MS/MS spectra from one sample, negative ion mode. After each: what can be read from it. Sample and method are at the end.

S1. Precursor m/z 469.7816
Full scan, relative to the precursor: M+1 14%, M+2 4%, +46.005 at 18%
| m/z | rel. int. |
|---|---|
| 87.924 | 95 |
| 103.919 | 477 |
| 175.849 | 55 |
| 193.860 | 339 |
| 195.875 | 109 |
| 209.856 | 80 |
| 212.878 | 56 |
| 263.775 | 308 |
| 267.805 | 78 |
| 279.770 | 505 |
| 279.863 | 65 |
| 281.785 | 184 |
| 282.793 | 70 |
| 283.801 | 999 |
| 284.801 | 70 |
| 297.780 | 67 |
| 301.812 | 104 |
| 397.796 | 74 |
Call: Reads as inorganic or metal-containing ion. (p = 0.80). Elutes at 38.5 min. Collision energy 30.

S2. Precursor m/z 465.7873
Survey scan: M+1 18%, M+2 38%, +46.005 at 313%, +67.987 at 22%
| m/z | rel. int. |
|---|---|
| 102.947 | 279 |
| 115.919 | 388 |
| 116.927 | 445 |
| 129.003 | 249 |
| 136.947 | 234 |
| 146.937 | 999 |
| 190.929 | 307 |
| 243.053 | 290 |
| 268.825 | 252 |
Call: Reads as inorganic or metal-containing ion. (p = 0.65). Elutes at 38.5 min. Collision energy 30.

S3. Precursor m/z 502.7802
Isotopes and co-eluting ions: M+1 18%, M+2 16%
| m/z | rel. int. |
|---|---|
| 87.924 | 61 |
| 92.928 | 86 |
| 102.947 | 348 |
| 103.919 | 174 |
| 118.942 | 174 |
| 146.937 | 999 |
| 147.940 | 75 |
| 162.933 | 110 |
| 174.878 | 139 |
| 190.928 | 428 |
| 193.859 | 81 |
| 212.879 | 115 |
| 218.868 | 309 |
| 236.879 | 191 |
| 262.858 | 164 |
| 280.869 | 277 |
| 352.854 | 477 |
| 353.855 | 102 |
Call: Reads as inorganic or metal-containing ion. (p = 0.80). Elutes at 38.5 min. Collision energy 30.

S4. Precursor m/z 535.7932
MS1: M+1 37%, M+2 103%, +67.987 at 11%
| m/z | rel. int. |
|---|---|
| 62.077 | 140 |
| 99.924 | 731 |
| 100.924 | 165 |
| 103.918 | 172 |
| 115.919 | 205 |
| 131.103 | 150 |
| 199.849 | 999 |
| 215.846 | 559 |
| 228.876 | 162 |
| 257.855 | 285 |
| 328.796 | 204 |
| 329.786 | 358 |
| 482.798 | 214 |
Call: Reads as inorganic or metal-containing ion. (p = 0.80). Elutes at 37.0 min. Collision energy 30.

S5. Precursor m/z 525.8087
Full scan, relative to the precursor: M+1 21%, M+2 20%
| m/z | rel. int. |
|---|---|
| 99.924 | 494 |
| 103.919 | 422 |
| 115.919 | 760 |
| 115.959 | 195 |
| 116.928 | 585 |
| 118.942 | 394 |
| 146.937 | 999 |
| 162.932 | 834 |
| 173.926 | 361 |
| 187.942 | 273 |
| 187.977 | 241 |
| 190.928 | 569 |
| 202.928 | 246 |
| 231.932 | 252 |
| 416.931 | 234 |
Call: Reads as inorganic or metal-containing ion. (p = 0.65). Elutes at 37.0 min. Collision energy 30.

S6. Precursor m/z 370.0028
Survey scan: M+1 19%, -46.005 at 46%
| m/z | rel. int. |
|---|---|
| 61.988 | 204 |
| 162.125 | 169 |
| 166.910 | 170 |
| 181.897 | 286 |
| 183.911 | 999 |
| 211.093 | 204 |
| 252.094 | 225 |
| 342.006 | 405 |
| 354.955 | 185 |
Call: Reads as inorganic or metal-containing ion. (p = 0.80). Elutes at 37.4 min. Collision energy 30.

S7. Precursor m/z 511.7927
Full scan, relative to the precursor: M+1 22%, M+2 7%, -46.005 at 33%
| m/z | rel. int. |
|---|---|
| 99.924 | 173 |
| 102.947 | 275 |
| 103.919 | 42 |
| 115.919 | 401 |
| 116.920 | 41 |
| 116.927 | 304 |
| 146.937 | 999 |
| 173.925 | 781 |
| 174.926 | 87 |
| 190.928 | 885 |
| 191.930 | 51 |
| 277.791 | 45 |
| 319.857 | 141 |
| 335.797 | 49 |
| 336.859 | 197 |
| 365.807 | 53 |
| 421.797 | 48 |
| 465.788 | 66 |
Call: Reads as inorganic or metal-containing ion. (p = 0.80). Elutes at 38.5 min. Collision energy 30.

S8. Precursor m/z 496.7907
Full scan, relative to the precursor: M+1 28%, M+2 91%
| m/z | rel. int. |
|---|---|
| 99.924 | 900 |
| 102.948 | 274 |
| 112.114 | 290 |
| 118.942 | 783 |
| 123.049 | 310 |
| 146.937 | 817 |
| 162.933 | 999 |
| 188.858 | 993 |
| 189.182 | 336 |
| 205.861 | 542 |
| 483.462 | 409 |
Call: Reads as inorganic or metal-containing ion. (p = 0.65). Elutes at 38.5 min. Collision energy 30.

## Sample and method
Organism listed for the study: Reticulitermes speratus
Mass spectrometer: Q Exactive
This injection: isolate: QF_MT552; tissue: Queen food; organism: Reticulitermes speratus
Accession: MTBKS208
